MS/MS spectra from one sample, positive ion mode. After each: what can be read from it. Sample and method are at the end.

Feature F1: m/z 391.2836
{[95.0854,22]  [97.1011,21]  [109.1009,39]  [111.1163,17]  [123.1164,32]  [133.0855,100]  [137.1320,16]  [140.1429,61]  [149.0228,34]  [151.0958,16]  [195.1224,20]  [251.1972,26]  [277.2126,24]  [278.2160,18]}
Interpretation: Likely formula C24H38O4 ([M+H]+, ion C24H39O4+). RT 25.9 min.
Peak assignments: 95.0854 C7H11+; 97.1011 C7H13+; 109.1009 C8H13+; 111.1163 C8H15+; 123.1164 C9H15+; 137.1320 C10H17+; 149.0228 C8H5O3+; 151.0958 C6H15O4+

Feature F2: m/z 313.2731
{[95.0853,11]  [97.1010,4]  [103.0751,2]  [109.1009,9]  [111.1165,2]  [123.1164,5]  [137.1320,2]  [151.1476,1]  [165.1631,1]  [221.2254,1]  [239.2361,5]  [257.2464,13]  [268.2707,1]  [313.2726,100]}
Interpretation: Likely the lipid MG 16:0 (C19H38O4, [M+H-H2O]+). RT 26.3 min.
Peak assignments: 95.0853 C7H11+; 97.1010 C7H13+; 103.0751 C5H11O2+; 109.1009 C8H13+; 111.1165 C8H15+; 123.1164 C9H15+; 137.1320 C10H17+; 151.1476 C11H19+; 165.1631 C12H21+; 221.2254 C16H29+ loss of C3H8O3; 239.2361 C16H31O+ loss of C3H6O2; 257.2464 C16H33O2+ loss of C3H4O; 313.2726 precursor

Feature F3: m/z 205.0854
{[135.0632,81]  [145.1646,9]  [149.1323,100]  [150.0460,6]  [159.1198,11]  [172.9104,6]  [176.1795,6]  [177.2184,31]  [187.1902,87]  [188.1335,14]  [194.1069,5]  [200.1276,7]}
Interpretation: Composition C12H13O3+; not identified further. A better scan would help confirm this. Much of the strong signal is not assigned to this ion. RT 26.4 min.

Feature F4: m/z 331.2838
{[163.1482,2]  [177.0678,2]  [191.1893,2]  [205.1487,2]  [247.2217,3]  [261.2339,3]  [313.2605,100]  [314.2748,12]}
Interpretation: Ion formula probably C19H39O4+. A better scan would help confirm this. Much of the strong signal is not assigned to this ion. RT 26.4 min.

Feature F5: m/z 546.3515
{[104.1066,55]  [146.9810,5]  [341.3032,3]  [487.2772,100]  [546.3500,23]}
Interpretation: Likely the lipid LPC 18:0 (C26H54NO7P, [M+Na]+). RT 26.4 min.
Peak assignments: 104.1066 C5H14NO+; 146.9810 C2H5NaO4P+; 487.2772 C23H45NaO7P+ loss of C3H9N; 546.3500 precursor

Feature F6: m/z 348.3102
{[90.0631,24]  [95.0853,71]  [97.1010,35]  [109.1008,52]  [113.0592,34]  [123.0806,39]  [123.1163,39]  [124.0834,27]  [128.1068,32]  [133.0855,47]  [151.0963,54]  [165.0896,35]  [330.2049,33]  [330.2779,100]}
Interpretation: Fragments with one fitting formula: 123.1163 C9H15+, 123.0806 C8H11O+, 109.1008 C8H13+, 97.1010 C7H13+, 95.0853 C7H11+. Candidate ion formulas, none certain: C19H42NO4+ (score 0.42, explains 67%). RT 26.5 min.

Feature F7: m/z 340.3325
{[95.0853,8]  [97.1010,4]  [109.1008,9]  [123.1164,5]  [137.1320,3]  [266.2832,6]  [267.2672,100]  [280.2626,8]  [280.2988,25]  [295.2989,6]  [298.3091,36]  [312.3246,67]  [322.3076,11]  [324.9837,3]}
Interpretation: Fragments with one fitting formula: 123.1164 C9H15+, 109.1008 C8H13+, 95.0853 C7H11+. RT 26.5 min.

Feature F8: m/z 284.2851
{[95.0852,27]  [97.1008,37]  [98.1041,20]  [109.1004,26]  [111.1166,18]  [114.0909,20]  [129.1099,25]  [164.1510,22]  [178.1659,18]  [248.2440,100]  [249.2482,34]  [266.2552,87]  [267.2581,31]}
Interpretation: Unassigned. RT 26.7 min.

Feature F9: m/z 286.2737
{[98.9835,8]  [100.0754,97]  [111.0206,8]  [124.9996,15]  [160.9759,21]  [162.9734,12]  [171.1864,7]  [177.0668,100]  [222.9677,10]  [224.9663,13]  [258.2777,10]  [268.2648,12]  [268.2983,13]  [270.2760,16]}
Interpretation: Likely formula C17H35NO2 ([M+H]+, ion C17H36NO2+). RT 27.0 min.

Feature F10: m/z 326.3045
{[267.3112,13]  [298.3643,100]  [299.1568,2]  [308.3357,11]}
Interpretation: Composition C20H40NO2+; not identified further. Much of the strong signal is not assigned to this ion. RT 27.2 min.

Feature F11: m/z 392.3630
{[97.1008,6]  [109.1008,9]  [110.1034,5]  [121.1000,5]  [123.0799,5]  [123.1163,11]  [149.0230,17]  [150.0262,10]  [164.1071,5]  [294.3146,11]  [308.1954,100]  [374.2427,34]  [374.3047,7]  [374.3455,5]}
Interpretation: Fragments with one fitting formula: 164.1071 C10H14NO+, 123.1163 C9H15+, 109.1008 C8H13+, 97.1008 C7H13+. RT 27.2 min.

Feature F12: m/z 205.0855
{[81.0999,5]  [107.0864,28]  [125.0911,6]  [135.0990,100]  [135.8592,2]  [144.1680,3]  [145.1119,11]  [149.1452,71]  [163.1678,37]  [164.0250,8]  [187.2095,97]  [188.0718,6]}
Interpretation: Composition C12H13O3+; not identified further. A better scan would help confirm this. Much of the strong signal is not assigned to this ion. RT 27.5 min.

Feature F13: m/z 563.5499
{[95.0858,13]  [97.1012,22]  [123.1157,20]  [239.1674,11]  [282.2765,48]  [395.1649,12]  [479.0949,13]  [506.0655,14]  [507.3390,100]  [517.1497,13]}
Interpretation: Ion formula probably C36H71N2O2+. A better scan would help confirm this. RT 27.5 min.

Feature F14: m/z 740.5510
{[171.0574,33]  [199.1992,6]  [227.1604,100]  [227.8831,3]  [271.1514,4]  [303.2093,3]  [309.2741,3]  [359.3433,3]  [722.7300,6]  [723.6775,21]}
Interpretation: Composition C38H78NO12+; not identified further. A better scan would help confirm this. Much of the strong signal is not assigned to this ion. RT 27.6 min.

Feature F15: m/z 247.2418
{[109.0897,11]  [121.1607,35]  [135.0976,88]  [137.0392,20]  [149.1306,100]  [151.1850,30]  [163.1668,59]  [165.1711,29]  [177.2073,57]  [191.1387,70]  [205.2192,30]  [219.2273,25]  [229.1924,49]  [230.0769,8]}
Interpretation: Ion formula probably C18H31+. Much of the strong signal is not assigned to this ion. RT 27.6 min.

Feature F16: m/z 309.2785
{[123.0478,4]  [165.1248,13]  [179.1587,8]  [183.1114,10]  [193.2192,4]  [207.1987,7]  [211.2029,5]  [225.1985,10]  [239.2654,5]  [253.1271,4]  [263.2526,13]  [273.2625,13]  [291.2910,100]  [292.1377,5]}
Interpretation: Composition C20H37O2+; not identified further. A better scan would help confirm this. Much of the strong signal is not assigned to this ion. RT 27.7 min.

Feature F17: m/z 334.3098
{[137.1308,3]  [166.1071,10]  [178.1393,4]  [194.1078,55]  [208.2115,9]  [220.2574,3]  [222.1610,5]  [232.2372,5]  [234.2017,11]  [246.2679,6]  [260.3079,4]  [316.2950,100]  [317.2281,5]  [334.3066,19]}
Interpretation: Ion formula probably C22H40NO+. RT 27.9 min.

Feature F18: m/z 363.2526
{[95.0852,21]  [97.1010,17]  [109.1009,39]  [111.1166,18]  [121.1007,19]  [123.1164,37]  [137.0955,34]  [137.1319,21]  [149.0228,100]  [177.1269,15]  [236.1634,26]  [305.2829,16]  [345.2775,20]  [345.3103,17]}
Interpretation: Likely formula C22H34O4 ([M+H]+, ion C22H35O4+). RT 28.0 min.
Peak assignments: 95.0852 C7H11+; 97.1010 C7H13+; 109.1009 C8H13+; 111.1166 C8H15+; 121.1007 C9H13+; 123.1164 C9H15+; 137.0955 C9H13O+; 137.1319 C10H17+; 149.0228 C8H5O3+; 177.1269 C12H17O+

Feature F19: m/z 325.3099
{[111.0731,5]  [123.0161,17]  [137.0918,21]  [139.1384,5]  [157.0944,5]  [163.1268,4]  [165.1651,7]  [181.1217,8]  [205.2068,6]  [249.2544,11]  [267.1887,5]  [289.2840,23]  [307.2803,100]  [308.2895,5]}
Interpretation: Composition C21H41O2+; not identified further. A better scan would help confirm this. Much of the strong signal is not assigned to this ion. RT 28.1 min.

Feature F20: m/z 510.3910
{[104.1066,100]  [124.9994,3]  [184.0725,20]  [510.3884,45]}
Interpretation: Likely the lipid LPC O-18:0 (C26H56NO6P, [M+H]+). RT 28.1 min.
Peak assignments: 104.1066 C5H14NO+; 184.0725 C5H15NO4P+; 510.3884 precursor

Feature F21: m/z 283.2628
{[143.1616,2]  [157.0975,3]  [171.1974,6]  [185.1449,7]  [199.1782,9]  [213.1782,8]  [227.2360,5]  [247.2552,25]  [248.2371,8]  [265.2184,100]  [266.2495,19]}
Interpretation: Ion formula probably C18H35O2+. Much of the strong signal is not assigned to this ion. RT 28.1 min.

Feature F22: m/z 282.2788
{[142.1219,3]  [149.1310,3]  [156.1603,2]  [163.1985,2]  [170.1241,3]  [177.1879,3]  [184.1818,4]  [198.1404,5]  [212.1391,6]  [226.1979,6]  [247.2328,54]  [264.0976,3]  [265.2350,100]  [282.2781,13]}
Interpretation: Ion formula probably C18H36NO+. Much of the strong signal is not assigned to this ion. RT 28.2 min.

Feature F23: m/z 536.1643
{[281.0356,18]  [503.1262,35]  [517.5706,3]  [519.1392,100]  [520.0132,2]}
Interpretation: Likely siloxane background ion. A better scan would help confirm this. RT 28.3 min.

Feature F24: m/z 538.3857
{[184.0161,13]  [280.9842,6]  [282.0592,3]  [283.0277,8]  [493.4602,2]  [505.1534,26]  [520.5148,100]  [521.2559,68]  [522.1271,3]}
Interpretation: Ion formula probably C27H57NO7P+. A better scan would help confirm this. Much of the strong signal is not assigned to this ion. RT 28.3 min.

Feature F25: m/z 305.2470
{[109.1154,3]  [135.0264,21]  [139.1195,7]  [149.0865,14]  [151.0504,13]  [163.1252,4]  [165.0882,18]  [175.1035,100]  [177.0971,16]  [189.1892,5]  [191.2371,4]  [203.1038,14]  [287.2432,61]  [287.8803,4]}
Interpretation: Composition C20H33O2+; not identified further. A better scan would help confirm this. Much of the strong signal is not assigned to this ion. RT 28.4 min.

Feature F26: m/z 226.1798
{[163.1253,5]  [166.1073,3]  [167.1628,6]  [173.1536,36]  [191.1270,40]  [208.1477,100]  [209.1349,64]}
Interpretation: Composition C13H24NO2+; not identified further. A better scan would help confirm this. RT 28.4 min.

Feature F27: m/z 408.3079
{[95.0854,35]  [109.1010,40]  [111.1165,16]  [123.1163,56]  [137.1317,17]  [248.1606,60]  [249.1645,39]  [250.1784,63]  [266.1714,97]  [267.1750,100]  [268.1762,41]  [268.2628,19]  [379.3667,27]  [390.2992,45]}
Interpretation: Precursor loses H2O to 390.2992. Fragments with one fitting formula: 137.1317 C10H17+, 123.1163 C9H15+, 111.1165 C8H15+, 109.1010 C8H13+, 95.0854 C7H11+. RT 28.5 min.

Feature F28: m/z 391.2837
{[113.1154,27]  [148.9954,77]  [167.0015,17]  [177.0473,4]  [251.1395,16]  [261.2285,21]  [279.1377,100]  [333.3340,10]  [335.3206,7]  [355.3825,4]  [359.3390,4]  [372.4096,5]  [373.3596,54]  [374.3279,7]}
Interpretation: Ion formula probably C24H39O4+. A better scan would help confirm this. Much of the strong signal is not assigned to this ion. RT 28.5 min.

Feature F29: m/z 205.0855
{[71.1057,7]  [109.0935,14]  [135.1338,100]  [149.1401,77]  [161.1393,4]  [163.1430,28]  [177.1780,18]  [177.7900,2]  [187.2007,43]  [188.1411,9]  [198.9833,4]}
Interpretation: Composition C12H13O3+; not identified further. A better scan would help confirm this. Much of the strong signal is not assigned to this ion. RT 28.6 min.

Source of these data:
Species: Homo sapiens
MS platform: LTQ Orbitrap Velos
Treatment: mock infection (control)
Method: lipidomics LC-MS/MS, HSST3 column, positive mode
Material: primary lung fibroblasts
Time: 0 h
Dataset: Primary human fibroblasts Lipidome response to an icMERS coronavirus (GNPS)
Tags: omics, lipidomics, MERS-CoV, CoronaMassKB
